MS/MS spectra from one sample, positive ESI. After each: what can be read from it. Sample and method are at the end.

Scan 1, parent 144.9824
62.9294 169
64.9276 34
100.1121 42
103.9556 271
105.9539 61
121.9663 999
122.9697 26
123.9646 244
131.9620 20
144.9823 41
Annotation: Reads as inorganic or metal-containing ion. (p = 0.80). Retention time: 452 s.

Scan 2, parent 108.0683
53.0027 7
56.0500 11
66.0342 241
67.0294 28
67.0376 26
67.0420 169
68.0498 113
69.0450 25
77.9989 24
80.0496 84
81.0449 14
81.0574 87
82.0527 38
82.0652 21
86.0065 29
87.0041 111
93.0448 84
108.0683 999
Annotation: Neutral losses: HCN to 81.0574. By mass alone: 93.0448 C5H5N2+, 81.0449 C4H5N2+, 80.0496 C5H6N+, 69.0450 C3H5N2+, 68.0498 C4H6N+, 67.0294 C3H3N2+, 66.0342 C4H4N+. No formula scored well. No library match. Retention time: 448 s.

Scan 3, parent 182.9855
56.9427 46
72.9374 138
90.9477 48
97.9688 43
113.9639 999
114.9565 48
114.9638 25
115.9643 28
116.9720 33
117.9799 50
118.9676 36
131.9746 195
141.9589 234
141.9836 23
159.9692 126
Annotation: Reads as inorganic or metal-containing ion. (p = 0.80). Retention time: 428 s.

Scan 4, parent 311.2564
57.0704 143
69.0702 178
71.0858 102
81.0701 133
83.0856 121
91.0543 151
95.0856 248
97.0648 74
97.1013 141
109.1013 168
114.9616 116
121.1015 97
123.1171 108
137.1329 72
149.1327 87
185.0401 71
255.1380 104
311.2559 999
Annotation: By mass alone: 149.1327 C11H17+, 123.1171 C9H15+, 121.1015 C9H13+, 109.1013 C8H13+, 97.1013 C7H13+, 97.0648 C6H9O+, 95.0856 C7H11+, 91.0543 C7H7+, 83.0856 C6H11+, 81.0701 C6H9+, 71.0858 C5H11+, 69.0702 C5H9+, 57.0704 C4H9+. No formula scored well. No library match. Retention time: 432 s.

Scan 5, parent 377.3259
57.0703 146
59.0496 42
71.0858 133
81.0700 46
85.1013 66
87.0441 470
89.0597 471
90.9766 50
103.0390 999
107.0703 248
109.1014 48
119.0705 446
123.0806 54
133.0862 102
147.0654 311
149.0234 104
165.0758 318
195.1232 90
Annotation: Likely formula C21H44O5 ([M+H]+, ion C21H45O5+). This scan alone may not settle the call. (p = 0.92). Retention time: 445 s.
Peak formulas, by exact mass: 195.1232 = C8H19O5+; 165.0758 = C6H13O5+; 147.0654 = C6H11O4+; 123.0806 = C8H11O+; 119.0705 = C5H11O3+; 109.1014 = C8H13+; 107.0703 = C4H11O3+; 103.0390 = C4H7O3+; 87.0441 = C4H7O2+; 85.1013 = C6H13+; 81.0700 = C6H9+; 71.0858 = C5H11+; 59.0496 = C3H7O+; 57.0703 = C4H9+
Possible structures for C21H44O5 [M+H]+ (probability): 0.42 2-[2-[2-(2-tridecoxyethoxy)ethoxy]ethoxy]ethanol, CCCCCCCCCCCCCOCCOCCOCCOCCO; 0.03 2-[2-[2-[2-(11-methyldodecoxy)ethoxy]ethoxy]ethoxy]ethanol, CC(C)CCCCCCCCCCOCCOCCOCCOCCO; 0.55 other

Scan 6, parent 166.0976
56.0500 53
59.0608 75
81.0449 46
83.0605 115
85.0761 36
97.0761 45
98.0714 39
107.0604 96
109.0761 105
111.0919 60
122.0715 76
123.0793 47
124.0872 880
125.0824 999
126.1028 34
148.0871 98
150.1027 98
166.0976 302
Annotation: Likely formula C8H11N3O ([M+H]+, ion C8H12N3O+). This scan alone may not settle the call. (p = 0.84). Retention time: 450 s.
Peak formulas, by exact mass: 166.0976 = C8H12N3O+ (precursor); 148.0871 = C8H10N3+ loss of H2O; 124.0872 = C6H10N3+ loss of C2H2O; 122.0715 = C6H8N3+ loss of C2H4O; 111.0919 = C6H11N2+ loss of C2HNO; 109.0761 = C6H9N2+ loss of C2H3NO; 107.0604 = C6H7N2+ loss of C2H5NO; 97.0761 = C5H9N2+ loss of C3H3NO; 83.0605 = C4H7N2+ loss of C4H5NO; 81.0449 = C4H5N2+ loss of C4H7NO; 59.0608 = C2H7N2+; 56.0500 = C3H6N+
Possible structures for C8H11N3O [M+H]+ (probability): 0.08 N-(2,5-dimethylpyrimidin-4-yl)acetamide, CC(=O)Nc1nc(C)ncc1C (in silico); 0.04 CC(=O)Nc1cnc(C)nc1C (in silico); 0.03 CC(=O)Nc1nc(C)cnc1C (in silico); 0.85 other

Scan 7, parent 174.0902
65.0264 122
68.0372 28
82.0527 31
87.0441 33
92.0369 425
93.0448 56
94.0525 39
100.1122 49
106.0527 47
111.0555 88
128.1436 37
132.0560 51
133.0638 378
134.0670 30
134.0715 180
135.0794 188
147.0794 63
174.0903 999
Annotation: Neutral losses: HCN to 147.0794. By mass alone: 134.0715 C7H8N3+, 132.0560 C7H6N3+, 100.1122 C6H14N+. No formula scored well. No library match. Retention time: 453 s.

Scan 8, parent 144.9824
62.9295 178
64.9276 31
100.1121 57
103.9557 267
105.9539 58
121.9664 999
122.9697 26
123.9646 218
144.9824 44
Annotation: Reads as inorganic or metal-containing ion. (p = 0.80). Retention time: 440 s.

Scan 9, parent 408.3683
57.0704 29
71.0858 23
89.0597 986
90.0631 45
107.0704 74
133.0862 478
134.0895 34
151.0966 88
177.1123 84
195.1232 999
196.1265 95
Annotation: Tentatively 2-[2-[2-(2-tetradecoxyethoxy)ethoxy]ethoxy]ethanol, CCCCCCCCCCCCCCOCCOCCOCCOCCO or a related isomer (C22H46O5, [M+NH4]+). (p = 0.64). Retention time: 452 s.
Peak formulas, by exact mass: 195.1232 = C8H19O5+; 151.0966 = C6H15O4+; 107.0704 = C4H11O3+
Possible structures for C22H46O5 [M+NH4]+ (probability): 0.64 2-[2-[2-(2-tetradecoxyethoxy)ethoxy]ethoxy]ethanol, CCCCCCCCCCCCCCOCCOCCOCCOCCO; 0.36 other

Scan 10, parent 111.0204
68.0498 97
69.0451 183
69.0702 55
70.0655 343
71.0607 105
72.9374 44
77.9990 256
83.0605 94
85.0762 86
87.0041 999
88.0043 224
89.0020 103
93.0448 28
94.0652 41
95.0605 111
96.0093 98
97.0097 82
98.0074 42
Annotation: No formula scored well. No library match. Retention time: 433 s.

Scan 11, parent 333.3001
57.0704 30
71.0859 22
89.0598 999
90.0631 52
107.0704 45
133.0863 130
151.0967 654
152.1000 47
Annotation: Likely 2-[2-(2-tridecoxyethoxy)ethoxy]ethanol, CCCCCCCCCCCCCOCCOCCOCCO or a close isomer (C19H40O4, [M+H]+). Class: Organooxygen compounds. (p = 0.70). Retention time: 434 s.
Peak formulas, by exact mass: 151.0967 = C6H15O4+; 107.0704 = C4H11O3+
Possible structures for C19H40O4 [M+H]+ (probability): 0.70 2-[2-(2-tridecoxyethoxy)ethoxy]ethanol, CCCCCCCCCCCCCOCCOCCOCCO; 0.30 other

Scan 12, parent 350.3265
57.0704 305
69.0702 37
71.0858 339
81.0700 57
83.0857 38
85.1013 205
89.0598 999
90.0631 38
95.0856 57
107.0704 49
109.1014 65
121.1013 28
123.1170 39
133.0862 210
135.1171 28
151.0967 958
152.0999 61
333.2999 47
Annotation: Tentatively 2-[2-(2-tridecoxyethoxy)ethoxy]ethanol, CCCCCCCCCCCCCOCCOCCOCCO or a related isomer (C19H40O4, [M+NH4]+). (p = 0.58). Retention time: 432 s.
Peak formulas, by exact mass: 333.2999 = C19H41O4+ loss of NH3; 151.0967 = C6H15O4+; 109.1014 = C8H13+; 107.0704 = C4H11O3+; 95.0856 = C7H11+; 85.1013 = C6H13+; 81.0700 = C6H9+; 71.0858 = C5H11+; 57.0704 = C4H9+
Possible structures for C19H40O4 [M+NH4]+ (probability): 0.58 2-[2-(2-tridecoxyethoxy)ethoxy]ethanol, CCCCCCCCCCCCCOCCOCCOCCO; 0.07 2-[2-[2-(11-methyldodecoxy)ethoxy]ethoxy]ethanol, CC(C)CCCCCCCCCCOCCOCCOCCO; 0.35 other

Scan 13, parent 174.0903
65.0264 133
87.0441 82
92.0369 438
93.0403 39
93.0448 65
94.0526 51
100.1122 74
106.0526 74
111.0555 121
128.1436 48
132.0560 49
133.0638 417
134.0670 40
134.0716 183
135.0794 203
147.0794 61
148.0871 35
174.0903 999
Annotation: Neutral losses: HCN to 147.0794. By mass alone: 134.0716 C7H8N3+, 132.0560 C7H6N3+, 100.1122 C6H14N+. No formula scored well. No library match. Retention time: 440 s.

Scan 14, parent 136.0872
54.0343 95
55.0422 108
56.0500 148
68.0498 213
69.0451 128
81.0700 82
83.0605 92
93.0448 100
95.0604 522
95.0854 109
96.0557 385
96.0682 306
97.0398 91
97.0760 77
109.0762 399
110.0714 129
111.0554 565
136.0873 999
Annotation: Composition C7H10N3+; not identified further. (p = 0.94). Retention time: 438 s.
Peak formulas, by exact mass: 136.0873 = C7H10N3+ (precursor); 110.0714 = C5H8N3+ loss of C2H2; 109.0762 = C6H9N2+ loss of HCN; 97.0760 = C5H9N2+ loss of C2HN; 96.0557 = C4H6N3+ loss of C3H4; 95.0604 = C5H7N2+ loss of C2H3N; 93.0448 = C5H5N2+ loss of C2H5N; 83.0605 = C4H7N2+ loss of C3H3N; 81.0700 = C6H9+ loss of CHN3; 69.0451 = C3H5N2+ loss of C4H5N; 68.0498 = C4H6N+ loss of C3H4N2; 56.0500 = C3H6N+ loss of C4H4N2; 54.0343 = C3H4N+ loss of C4H6N2

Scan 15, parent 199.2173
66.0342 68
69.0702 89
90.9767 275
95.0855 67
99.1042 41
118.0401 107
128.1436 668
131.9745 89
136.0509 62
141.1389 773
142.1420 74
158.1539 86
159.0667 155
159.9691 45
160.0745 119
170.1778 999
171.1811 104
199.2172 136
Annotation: By mass alone: 141.1389 C8H17N2+, 128.1436 C8H18N+, 69.0702 C5H9+. Tentative formulas, best first: C12H27N2+, score 0.28. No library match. Retention time: 443 s.

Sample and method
MS platform: Q Exactive
Study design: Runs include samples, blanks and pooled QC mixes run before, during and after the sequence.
Run type: blank
Study: Laboratory UC Berkeley Metabolomics
Keywords: metabolomics, LC/MS
Accession: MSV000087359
